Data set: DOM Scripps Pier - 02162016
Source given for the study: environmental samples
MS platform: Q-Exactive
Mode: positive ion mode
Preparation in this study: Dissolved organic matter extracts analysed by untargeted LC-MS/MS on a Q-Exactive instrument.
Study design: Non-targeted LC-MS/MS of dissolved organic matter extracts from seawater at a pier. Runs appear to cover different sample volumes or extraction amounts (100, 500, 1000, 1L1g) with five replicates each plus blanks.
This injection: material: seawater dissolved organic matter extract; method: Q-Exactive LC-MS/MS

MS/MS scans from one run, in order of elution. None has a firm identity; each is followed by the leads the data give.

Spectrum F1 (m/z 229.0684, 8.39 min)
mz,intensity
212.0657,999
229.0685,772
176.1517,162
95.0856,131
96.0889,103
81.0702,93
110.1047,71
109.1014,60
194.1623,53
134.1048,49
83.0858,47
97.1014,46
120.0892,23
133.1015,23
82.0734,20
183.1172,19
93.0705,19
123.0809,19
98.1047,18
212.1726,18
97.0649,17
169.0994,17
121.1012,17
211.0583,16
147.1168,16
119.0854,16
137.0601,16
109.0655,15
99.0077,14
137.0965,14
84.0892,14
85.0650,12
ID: Tentative composition C14H13OS+.
Assigned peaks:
229.0685: C14H13OS+ precursor
212.0657: C14H12S+•
81.0702: C6H9+

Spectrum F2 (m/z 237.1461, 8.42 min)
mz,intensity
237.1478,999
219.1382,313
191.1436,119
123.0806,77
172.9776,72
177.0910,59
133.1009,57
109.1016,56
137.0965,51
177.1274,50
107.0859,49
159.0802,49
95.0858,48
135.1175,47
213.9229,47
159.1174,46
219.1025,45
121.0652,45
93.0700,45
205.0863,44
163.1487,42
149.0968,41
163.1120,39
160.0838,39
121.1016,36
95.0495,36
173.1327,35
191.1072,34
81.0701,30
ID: Ion formula C12H22NaO3+; adduct and structure open. Another ion of the same compound would help confirm this.

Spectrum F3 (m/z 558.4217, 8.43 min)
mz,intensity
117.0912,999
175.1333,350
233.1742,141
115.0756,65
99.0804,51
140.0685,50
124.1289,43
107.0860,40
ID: [M+NH4]+ of C27H56O10; best candidate, uncertain: PPG (9), CC(O)COC(C)COC(C)COC(C)COC(C)COC(C)COC(C)COC(C)COC(C)CO.
Assigned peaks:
233.1742: C12H25O4+
175.1333: C9H19O3+
117.0912: C6H13O2+
115.0756: C6H11O2+
107.0860: C8H11+
99.0804: C6H11O+
Chance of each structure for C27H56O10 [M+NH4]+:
PPG (9), CC(O)COC(C)COC(C)COC(C)COC(C)COC(C)COC(C)COC(C)COC(C)CO, p=0.66
not listed, p=0.34

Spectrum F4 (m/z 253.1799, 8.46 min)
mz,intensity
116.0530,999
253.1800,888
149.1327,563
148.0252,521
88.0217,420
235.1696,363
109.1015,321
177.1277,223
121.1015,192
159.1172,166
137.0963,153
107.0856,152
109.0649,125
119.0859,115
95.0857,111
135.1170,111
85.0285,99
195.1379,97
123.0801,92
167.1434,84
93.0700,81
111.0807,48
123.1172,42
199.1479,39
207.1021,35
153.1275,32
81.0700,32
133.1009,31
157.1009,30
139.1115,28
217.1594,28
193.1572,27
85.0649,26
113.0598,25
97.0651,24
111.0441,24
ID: Ion formula C15H25O3+; adduct and structure open.
Assigned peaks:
253.1800: C15H25O3+ precursor
235.1696: C15H23O2+
195.1379: C12H19O2+
177.1277: C12H17O+
167.1434: C11H19O+
159.1172: C12H15+
149.1327: C11H17+
137.0963: C9H13O+
135.1170: C10H15+
123.1172: C9H15+
123.0801: C8H11O+
121.1015: C9H13+
119.0859: C9H11+
111.0807: C7H11O+
109.1015: C8H13+
109.0649: C7H9O+
107.0856: C8H11+
95.0857: C7H11+
93.0700: C7H9+
85.0285: C4H5O2+

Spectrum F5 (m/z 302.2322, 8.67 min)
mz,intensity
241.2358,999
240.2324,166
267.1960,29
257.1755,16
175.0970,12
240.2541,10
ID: Tentative composition C16H32NO4+. Another ion of the same compound would help confirm this. Much of the strong signal is not assigned to this ion.

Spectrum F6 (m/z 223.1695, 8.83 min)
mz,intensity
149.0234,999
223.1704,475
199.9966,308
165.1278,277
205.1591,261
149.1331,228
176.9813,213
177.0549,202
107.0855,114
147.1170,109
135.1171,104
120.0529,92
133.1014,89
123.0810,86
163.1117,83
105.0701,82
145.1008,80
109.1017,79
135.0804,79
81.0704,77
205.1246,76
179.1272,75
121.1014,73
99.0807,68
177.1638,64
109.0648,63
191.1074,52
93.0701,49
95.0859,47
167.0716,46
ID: Ion formula C14H23O2+; adduct and structure open.

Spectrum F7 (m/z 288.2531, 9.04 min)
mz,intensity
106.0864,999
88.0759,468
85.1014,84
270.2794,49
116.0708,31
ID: Tentative composition C16H34NO3+. This scan alone may not settle the call.
Assigned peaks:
106.0864: C4H12NO2+
88.0759: C4H10NO+
85.1014: C6H13+

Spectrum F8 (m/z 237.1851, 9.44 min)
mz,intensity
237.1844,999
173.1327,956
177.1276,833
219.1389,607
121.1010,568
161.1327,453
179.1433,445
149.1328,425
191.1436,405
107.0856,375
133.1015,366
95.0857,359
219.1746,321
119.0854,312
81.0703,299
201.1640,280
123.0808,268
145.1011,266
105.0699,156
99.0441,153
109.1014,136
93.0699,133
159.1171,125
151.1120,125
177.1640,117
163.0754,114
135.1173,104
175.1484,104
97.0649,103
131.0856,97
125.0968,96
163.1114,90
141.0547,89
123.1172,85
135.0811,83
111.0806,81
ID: Likely formula C15H24O2 ([M+H]+, ion C15H25O2+).
Assigned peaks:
237.1844: C15H25O2+ precursor
219.1746: C15H23O+
201.1640: C15H21+
191.1436: C13H19O+
179.1433: C12H19O+
177.1640: C13H21+
177.1276: C12H17O+
175.1484: C13H19+
173.1327: C13H17+
163.1114: C11H15O+
161.1327: C12H17+
159.1171: C12H15+
151.1120: C10H15O+
149.1328: C11H17+
135.1173: C10H15+
135.0811: C9H11O+
133.1015: C10H13+
125.0968: C8H13O+
123.1172: C9H15+
123.0808: C8H11O+
121.1010: C9H13+
119.0854: C9H11+
111.0806: C7H11O+
109.1014: C8H13+
107.0856: C8H11+
105.0699: C8H9+
99.0441: C5H7O2+
97.0649: C6H9O+
95.0857: C7H11+
93.0699: C7H9+
81.0703: C6H9+

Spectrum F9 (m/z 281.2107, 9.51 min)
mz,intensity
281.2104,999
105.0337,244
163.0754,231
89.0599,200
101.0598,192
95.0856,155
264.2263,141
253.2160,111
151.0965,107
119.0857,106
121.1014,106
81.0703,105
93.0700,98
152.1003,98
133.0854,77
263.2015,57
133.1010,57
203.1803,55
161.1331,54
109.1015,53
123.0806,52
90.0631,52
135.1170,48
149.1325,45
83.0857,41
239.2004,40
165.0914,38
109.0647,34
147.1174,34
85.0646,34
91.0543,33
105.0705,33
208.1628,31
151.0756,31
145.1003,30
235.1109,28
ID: Likely formula C17H28O3 ([M+H]+, ion C17H29O3+).
Assigned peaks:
281.2104: C17H29O3+ precursor
263.2015: C17H27O2+
253.2160: C16H29O2+
239.2004: C15H27O2+
203.1803: C15H23+
165.0914: C10H13O2+
161.1331: C12H17+
151.0756: C9H11O2+
149.1325: C11H17+
147.1174: C11H15+
135.1170: C10H15+
133.1010: C10H13+
123.0806: C8H11O+
121.1014: C9H13+
119.0857: C9H11+
109.1015: C8H13+
109.0647: C7H9O+
105.0705: C8H9+
105.0337: C7H5O+
101.0598: C5H9O2+
95.0856: C7H11+
93.0700: C7H9+
91.0543: C7H7+
85.0646: C5H9O+
83.0857: C6H11+
81.0703: C6H9+

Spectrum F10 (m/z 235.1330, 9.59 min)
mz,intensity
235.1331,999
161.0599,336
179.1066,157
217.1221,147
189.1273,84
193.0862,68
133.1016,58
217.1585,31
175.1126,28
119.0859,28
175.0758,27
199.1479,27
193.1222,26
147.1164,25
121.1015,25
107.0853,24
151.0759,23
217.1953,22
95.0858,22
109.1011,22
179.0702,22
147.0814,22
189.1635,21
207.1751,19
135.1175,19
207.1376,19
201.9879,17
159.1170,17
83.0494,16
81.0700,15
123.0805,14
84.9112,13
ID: Ion formula C14H19O3+; adduct and structure open. This scan alone may not settle the call.
Assigned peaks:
235.1331: C14H19O3+ precursor
217.1221: C14H17O2+
207.1376: C13H19O2+
193.1222: C12H17O2+
193.0862: C11H13O3+
189.1273: C13H17O+
179.1066: C11H15O2+
179.0702: C10H11O3+
175.1126: C12H15O+
175.0758: C11H11O2+
161.0599: C10H9O2+
159.1170: C12H15+
151.0759: C9H11O2+
147.1164: C11H15+
147.0814: C10H11O+
135.1175: C10H15+
133.1016: C10H13+
123.0805: C8H11O+
121.1015: C9H13+
119.0859: C9H11+
109.1011: C8H13+
107.0853: C8H11+
95.0858: C7H11+
83.0494: C5H7O+
81.0700: C6H9+

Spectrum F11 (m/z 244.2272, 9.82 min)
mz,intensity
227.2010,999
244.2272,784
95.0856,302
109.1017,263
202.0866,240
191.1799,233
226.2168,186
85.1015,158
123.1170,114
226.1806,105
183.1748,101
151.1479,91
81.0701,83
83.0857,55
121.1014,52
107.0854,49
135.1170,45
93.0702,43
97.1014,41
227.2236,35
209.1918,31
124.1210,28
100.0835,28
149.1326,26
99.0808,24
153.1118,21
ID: Tentatively the lipid NAE 12:0 (C14H29NO2, [M+H]+).
Assigned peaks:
244.2272: C14H30NO2+ precursor
227.2010: C14H27O2+
226.2168: C14H28NO+
191.1799: C14H23+
183.1748: C12H23O+
151.1479: C11H19+
123.1170: C9H15+
121.1014: C9H13+
109.1017: C8H13+
107.0854: C8H11+
97.1014: C7H13+
95.0856: C7H11+
93.0702: C7H9+
85.1015: C6H13+
83.0857: C6H11+
81.0701: C6H9+

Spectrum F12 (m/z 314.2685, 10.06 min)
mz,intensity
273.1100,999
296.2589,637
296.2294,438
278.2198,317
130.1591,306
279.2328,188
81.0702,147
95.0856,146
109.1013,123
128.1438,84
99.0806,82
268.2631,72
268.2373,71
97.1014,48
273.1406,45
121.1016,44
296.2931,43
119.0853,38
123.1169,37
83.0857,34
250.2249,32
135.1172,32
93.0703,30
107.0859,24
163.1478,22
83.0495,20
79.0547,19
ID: Ion formula C18H36NO3+; adduct and structure open. Much of the strong signal is not assigned to this ion.

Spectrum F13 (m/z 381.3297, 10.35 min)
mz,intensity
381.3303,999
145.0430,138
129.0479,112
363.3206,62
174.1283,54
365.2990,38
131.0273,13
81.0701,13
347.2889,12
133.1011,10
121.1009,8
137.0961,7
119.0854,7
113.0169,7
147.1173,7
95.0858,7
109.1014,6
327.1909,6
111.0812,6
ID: Neutral losses: H2O to 363.3206. Low-mass fragments fit 174.1283 C12H16N+, 133.1011 C10H13+, 121.1009 C9H13+, 119.0854 C9H11+, 81.0701 C6H9+.

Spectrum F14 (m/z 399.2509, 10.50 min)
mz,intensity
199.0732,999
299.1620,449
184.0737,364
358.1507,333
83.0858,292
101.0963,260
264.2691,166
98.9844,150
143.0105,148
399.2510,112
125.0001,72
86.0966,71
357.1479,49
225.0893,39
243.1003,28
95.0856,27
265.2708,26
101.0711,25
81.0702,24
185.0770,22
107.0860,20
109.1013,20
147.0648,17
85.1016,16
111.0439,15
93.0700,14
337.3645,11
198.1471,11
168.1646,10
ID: Candidate ion formulas, none certain: C18H40O7P+ (73% of fragment height). If right, neutral C18H39O7P, [M+H]+. Under C18H40O7P+: peaks explained: 299.1620 C12H28O6P+, 199.0732 C6H16O5P+, 143.0105 C2H8O5P+, 125.0001 C2H6O4P+, 101.0963 C6H13O+, 98.9844 H4O4P+, 83.0858 C6H11+.

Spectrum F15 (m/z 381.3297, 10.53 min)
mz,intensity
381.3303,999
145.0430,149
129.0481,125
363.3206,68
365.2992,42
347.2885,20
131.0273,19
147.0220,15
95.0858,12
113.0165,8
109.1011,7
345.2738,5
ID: Neutral losses: H2O to 363.3206. Low-mass fragments fit 95.0858 C7H11+.
